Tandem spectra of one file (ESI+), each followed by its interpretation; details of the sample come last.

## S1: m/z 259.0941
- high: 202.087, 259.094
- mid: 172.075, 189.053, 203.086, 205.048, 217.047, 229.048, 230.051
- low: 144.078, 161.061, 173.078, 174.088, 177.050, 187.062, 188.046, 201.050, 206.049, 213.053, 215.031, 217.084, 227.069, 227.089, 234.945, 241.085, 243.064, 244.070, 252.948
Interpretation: Ion C15H15O4+, likely [M+H]+ of C15H14O4; structure open. It comes off at 6.3 min.

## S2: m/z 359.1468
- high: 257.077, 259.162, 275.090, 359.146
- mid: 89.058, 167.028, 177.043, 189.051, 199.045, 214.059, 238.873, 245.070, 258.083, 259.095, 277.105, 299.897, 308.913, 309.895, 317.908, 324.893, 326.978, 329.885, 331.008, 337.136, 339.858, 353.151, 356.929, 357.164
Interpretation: Tentative composition C20H23O6+. Another ion of the same compound would help confirm this. It comes off at 6.4 min.

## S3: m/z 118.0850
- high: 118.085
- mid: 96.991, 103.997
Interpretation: Tentative composition C5H12NO2+. This scan alone may not settle the call. It comes off at 6.4 min.

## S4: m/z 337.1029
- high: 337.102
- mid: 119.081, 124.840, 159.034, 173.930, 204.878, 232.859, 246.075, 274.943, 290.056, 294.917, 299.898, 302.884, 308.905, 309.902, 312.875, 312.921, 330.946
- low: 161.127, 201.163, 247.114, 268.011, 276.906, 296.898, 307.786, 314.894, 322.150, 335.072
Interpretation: Tentative composition C18H18NaO5+. Another ion of the same compound would help confirm this. It comes off at 6.4 min.

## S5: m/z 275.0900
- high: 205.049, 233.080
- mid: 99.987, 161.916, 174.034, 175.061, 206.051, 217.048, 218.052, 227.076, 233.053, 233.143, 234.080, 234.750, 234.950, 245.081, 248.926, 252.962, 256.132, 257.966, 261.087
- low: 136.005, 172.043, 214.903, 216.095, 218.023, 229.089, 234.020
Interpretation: Ion C15H15O5+, likely [M+H]+ of C15H14O5; structure open. This scan alone may not settle the call. It comes off at 6.4 min.
Peak formulas, by exact mass: 205.049: C11H9O4+ loss of C4H6O | 217.048: C12H9O4+ loss of C3H6O | 233.080: C13H13O4+ loss of C2H2O

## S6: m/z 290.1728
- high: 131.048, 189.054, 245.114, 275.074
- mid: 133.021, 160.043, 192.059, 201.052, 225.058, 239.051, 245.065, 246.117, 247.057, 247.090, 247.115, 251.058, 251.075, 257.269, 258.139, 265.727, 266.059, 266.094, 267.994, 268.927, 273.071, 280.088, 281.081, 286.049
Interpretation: The ion is C17H24NO3+. This scan alone may not settle the call. Some main peaks are unassigned, so the spectrum may be mixed. It comes off at 6.3 min.

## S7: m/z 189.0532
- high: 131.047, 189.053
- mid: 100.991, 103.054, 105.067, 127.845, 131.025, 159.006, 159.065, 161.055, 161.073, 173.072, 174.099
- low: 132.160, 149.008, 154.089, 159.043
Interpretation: Tentative composition C11H9O3+. This scan alone may not settle the call. It comes off at 6.3 min.
Peak formulas, by exact mass: 103.054: C8H7+ loss of C3H2O3 | 131.047: C9H7O+ loss of C2H2O2 | 159.043: C10H7O2+ loss of CH2O | 189.053: precursor

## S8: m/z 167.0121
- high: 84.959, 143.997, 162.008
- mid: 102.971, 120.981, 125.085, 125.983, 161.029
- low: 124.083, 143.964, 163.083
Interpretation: Likely inorganic or metal-containing ion. It comes off at 6.5 min.

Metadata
Species: Citrus sinensis
Acquired on: maXis 4G
Preparation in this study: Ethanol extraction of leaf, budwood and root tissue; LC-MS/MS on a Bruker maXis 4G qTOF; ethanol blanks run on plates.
Extract: ethanol
Setting: orchard grove
Disease rating: 3.5
Strain: Temple scion
Material: Budwood
Genotype: rootstock Cleopatra Mandarin
Data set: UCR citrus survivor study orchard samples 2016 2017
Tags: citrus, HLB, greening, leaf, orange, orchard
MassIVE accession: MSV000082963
